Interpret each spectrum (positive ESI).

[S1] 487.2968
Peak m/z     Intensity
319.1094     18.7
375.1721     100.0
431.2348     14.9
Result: [M+H]+ of C29H43O4P; best candidate, uncertain: CC(C)(C)c1cc2c(c(C(C)(C)C)c1)OP(=O)(O)Oc1c(cc(C(C)(C)C)cc1C(C)(C)C)C2. (p = 0.54). tR 5.2 min.
Ranked candidates for C29H43O4P [M+H]+: 0.54 CC(C)(C)c1cc2c(c(C(C)(C)C)c1)OP(=O)(O)Oc1c(cc(C(C)(C)C)cc1C(C)(C)C)C2; 0.04 CC(C)(C)c1ccc2c(C(C)(C)C)c1Cc1c(C(C)(C)C)ccc(c1C(C)(C)C)OP(=O)(O)O2; 0.04 COP1(=O)Oc2c(cc(C(C)(C)C)cc2C(C)(C)C)-c2cc(C(C)(C)C)cc(C(C)(C)C)c2O1; 0.04 CC(C)(C)c1cc2c(c(C(C)(C)C)c1)Cc1c(cc(C(C)(C)C)cc1C(C)(C)C)OP(=O)(O)O2; 0.34 other
Peaks: 431.2348 C25H36O4P+ (loss of C4H8); 375.1721 C21H28O4P+; 319.1094 C17H20O4P+

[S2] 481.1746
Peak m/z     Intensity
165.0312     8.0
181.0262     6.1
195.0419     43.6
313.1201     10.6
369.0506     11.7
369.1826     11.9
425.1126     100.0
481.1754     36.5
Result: Ranked ion formulas (unconfirmed): C20H35O9P2+ 0.44; C25H31NaO6P+ 0.21. Neutral losses: C4H8 to 425.1126. tR 5.3 min.

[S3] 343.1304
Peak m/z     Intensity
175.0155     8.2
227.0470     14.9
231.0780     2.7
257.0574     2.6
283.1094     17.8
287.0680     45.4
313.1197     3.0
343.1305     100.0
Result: Ranked ion formulas (unconfirmed): C16H24O6P+ 0.75; C21H20NaO3+ 0.20. Top candidate: [M+H]+ of C16H23O6P. Assuming C16H24O6P+: assigned ions: 313.1197 C15H22O5P+, 287.0680 C12H16O6P+, 283.1094 C14H20O4P+, 257.0574 C11H14O5P+, 231.0780 C10H16O4P+, 227.0470 C10H12O4P+, 175.0155 C6H8O4P+. Neutral losses: C4H8 to 287.0680, C2H4O2 to 283.1094. tR 5.3 min.

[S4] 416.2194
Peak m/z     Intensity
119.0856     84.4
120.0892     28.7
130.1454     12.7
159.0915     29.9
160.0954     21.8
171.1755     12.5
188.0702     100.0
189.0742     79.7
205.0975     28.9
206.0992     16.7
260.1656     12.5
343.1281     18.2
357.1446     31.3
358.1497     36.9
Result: Low-mass fragments fit 159.0915 C10H11N2+, 119.0856 C9H11+. Commonly read as 159.0915 (tryptophan immonium), though other structures fit. tR 5.4 min.

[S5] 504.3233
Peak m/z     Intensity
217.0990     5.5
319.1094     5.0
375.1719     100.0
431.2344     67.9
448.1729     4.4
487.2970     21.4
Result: Ion formula probably C29H47NO4P+. (p = 0.59). tR 5.4 min.
Ranked candidates for C29H43O4P [M+NH4]+: 0.47 CC(C)(C)c1cc2c(c(C(C)(C)C)c1)OP(=O)(O)Oc1c(cc(C(C)(C)C)cc1C(C)(C)C)C2; 0.53 other
Peaks: 487.2970 C29H44O4P+ (loss of NH3); 431.2344 C25H36O4P+ (loss of C4H11N); 375.1719 C21H28O4P+; 319.1094 C17H20O4P+; 217.0990 C10H18O3P+

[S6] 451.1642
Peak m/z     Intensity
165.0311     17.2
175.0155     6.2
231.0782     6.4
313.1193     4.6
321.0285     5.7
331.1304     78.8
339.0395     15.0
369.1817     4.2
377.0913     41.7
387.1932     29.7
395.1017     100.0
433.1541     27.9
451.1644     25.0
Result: Ranked ion formulas (unconfirmed): C19H33O8P2+ 0.70; C24H29NaO5P+ 0.12. Top candidate: [M+H]+ of C19H32O8P2. Assuming C19H33O8P2+: fragment formulas: 433.1541 C19H31O7P2+, 395.1017 C15H25O8P2+, 377.0913 C15H23O7P2+, 369.1817 C19H30O5P+, 339.0395 C11H17O8P2+, 321.0285 C11H15O7P2+, 313.1193 C15H22O5P+, 231.0782 C10H16O4P+, 175.0155 C6H8O4P+, 165.0311 C5H10O4P+. Neutral losses: H2O to 433.1541, C4H8 to 395.1017. tR 5.4 min.

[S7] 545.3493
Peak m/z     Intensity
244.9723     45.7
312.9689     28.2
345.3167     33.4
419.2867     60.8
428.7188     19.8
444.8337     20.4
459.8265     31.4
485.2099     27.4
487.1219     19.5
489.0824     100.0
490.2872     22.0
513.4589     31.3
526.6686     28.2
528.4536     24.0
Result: Ion formula probably C31H50N2O4P+. Another ion of the same compound would help confirm this. Some main peaks are unassigned, so the spectrum may be mixed. tR 5.4 min.

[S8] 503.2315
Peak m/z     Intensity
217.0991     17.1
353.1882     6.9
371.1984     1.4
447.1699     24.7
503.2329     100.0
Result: Ranked ion formulas (unconfirmed): C24H41O7P2+ 0.67. Top candidate: [M+H]+ of C24H40O7P2. Assuming C24H41O7P2+: fragment formulas: 447.1699 C20H33O7P2+, 353.1882 C19H30O4P+, 217.0991 C10H18O3P+. Neutral losses: C4H8 to 447.1699. tR 5.5 min.

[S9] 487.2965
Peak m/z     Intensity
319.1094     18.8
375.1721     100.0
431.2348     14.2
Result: [M+H]+ of C29H43O4P; best candidate, uncertain: CC(C)(C)c1cc2c(c(C(C)(C)C)c1)OP(=O)(O)Oc1c(cc(C(C)(C)C)cc1C(C)(C)C)C2. Class: Organic phosphoric acids and derivatives. (p = 0.54). tR 5.5 min.
Ranked candidates for C29H43O4P [M+H]+: 0.54 CC(C)(C)c1cc2c(c(C(C)(C)C)c1)OP(=O)(O)Oc1c(cc(C(C)(C)C)cc1C(C)(C)C)C2; 0.04 CC(C)(C)c1ccc2c(C(C)(C)C)c1Cc1c(C(C)(C)C)ccc(c1C(C)(C)C)OP(=O)(O)O2; 0.04 COP1(=O)Oc2c(cc(C(C)(C)C)cc2C(C)(C)C)-c2cc(C(C)(C)C)cc(C(C)(C)C)c2O1; 0.04 CC(C)(C)c1cc2c(c(C(C)(C)C)c1)Cc1c(cc(C(C)(C)C)cc1C(C)(C)C)OP(=O)(O)O2; 0.34 other
Peaks: 431.2348 C25H36O4P+ (loss of C4H8); 375.1721 C21H28O4P+; 319.1094 C17H20O4P+

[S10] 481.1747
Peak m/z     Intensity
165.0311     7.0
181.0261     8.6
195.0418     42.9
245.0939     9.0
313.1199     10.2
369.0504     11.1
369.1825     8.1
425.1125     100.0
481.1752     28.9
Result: Ranked ion formulas (unconfirmed): C20H35O9P2+ 0.44; C25H31NaO6P+ 0.21. Neutral losses: C4H8 to 425.1125. tR 5.6 min.

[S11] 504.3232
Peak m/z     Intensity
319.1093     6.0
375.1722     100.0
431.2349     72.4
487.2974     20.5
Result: Ion formula probably C29H47NO4P+. (p = 0.59). tR 5.6 min.
Ranked candidates for C29H43O4P [M+NH4]+: 0.47 CC(C)(C)c1cc2c(c(C(C)(C)C)c1)OP(=O)(O)Oc1c(cc(C(C)(C)C)cc1C(C)(C)C)C2; 0.53 other
Peaks: 487.2974 C29H44O4P+ (loss of NH3); 431.2349 C25H36O4P+ (loss of C4H11N); 375.1722 C21H28O4P+; 319.1093 C17H20O4P+

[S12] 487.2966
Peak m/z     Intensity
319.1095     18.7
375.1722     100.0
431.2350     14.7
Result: [M+H]+ of C29H43O4P; best candidate, uncertain: CC(C)(C)c1cc2c(c(C(C)(C)C)c1)OP(=O)(O)Oc1c(cc(C(C)(C)C)cc1C(C)(C)C)C2. (p = 0.53). tR 5.7 min.
Ranked candidates for C29H43O4P [M+H]+: 0.53 CC(C)(C)c1cc2c(c(C(C)(C)C)c1)OP(=O)(O)Oc1c(cc(C(C)(C)C)cc1C(C)(C)C)C2; 0.04 CC(C)(C)c1ccc2c(C(C)(C)C)c1Cc1c(C(C)(C)C)ccc(c1C(C)(C)C)OP(=O)(O)O2; 0.04 COP1(=O)Oc2c(cc(C(C)(C)C)cc2C(C)(C)C)-c2cc(C(C)(C)C)cc(C(C)(C)C)c2O1; 0.04 CC(C)(C)c1cc2c(c(C(C)(C)C)c1)Cc1c(cc(C(C)(C)C)cc1C(C)(C)C)OP(=O)(O)O2; 0.35 other
Peaks: 431.2350 C25H36O4P+ (loss of C4H8); 375.1722 C21H28O4P+; 319.1095 C17H20O4P+

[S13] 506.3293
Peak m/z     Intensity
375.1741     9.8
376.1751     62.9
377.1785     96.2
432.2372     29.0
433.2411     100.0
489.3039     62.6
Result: Ion formula probably C29H47NO4P+. The selected precursor is its M+2 isotope peak. tR 5.7 min.

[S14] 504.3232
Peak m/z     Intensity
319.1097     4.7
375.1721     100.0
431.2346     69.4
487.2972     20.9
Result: Ion formula probably C29H47NO4P+. (p = 0.59). tR 5.7 min.
Ranked candidates for C29H43O4P [M+NH4]+: 0.47 CC(C)(C)c1cc2c(c(C(C)(C)C)c1)OP(=O)(O)Oc1c(cc(C(C)(C)C)cc1C(C)(C)C)C2; 0.53 other
Peaks: 487.2972 C29H44O4P+ (loss of NH3); 431.2346 C25H36O4P+ (loss of C4H11N); 375.1721 C21H28O4P+; 319.1097 C17H20O4P+

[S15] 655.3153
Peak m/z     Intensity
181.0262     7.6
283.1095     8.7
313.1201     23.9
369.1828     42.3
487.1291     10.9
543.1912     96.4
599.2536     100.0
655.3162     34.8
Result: Ranked ion formulas (unconfirmed): C33H53O9P2+ 0.30. Neutral losses: C4H8 to 599.2536. tR 5.8 min.

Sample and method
Sample origin: Homo sapiens
Instrument: LTQ Velos ETD
Sample: material: cerebrospinal fluid; clinical group: reference population (no known metabolic disease); method: lipidomics LC-MS/MS positive mode
Data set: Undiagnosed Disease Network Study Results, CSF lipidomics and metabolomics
